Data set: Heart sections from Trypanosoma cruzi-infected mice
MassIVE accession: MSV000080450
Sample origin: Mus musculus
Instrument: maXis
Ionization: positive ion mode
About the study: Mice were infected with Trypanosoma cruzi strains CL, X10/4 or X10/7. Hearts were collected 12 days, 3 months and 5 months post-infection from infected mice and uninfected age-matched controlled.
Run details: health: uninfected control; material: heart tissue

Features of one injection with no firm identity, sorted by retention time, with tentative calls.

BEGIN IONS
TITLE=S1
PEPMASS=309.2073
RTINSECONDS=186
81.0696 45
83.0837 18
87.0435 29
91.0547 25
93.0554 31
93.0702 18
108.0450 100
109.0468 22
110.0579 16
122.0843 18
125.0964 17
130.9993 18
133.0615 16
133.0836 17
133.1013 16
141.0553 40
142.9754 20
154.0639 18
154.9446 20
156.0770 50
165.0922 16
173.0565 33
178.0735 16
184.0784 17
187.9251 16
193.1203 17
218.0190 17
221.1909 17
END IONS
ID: Tentative composition C18H29O4+. This ion alone may not settle the call. Some main peaks are unassigned, so the spectrum may be mixed.

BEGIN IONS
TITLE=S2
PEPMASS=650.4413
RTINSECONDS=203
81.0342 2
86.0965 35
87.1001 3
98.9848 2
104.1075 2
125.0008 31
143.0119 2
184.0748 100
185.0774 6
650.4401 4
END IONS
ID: A weak lead: PC 25:1;O, C33H65NO9P, [M]+. This scan alone may not settle the call. (p = 0.63).
Fragment ions: 650.4401 = C33H65NO9P+ (precursor); 86.0965 = C5H12N+

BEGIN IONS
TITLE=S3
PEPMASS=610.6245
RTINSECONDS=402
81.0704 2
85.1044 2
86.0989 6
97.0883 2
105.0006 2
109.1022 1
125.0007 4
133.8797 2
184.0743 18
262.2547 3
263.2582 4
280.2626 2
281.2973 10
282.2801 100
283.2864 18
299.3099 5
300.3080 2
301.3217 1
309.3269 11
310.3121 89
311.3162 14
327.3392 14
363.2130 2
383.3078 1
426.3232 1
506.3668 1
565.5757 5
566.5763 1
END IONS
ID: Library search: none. Tentative formulas, best first: C38H80N3O2+ (84% of fragment height).

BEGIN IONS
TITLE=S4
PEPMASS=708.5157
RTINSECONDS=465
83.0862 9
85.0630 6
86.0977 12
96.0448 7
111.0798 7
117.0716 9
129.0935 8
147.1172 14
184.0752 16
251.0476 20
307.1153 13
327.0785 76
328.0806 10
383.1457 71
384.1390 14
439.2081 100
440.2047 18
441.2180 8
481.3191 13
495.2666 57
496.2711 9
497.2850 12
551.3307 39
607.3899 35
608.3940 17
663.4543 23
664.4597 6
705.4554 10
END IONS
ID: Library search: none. No formula scored well. Mass differences fit C2H7N to 663.4543. Small ions: 86.0977 C5H12N+, 83.0862 C6H11+.
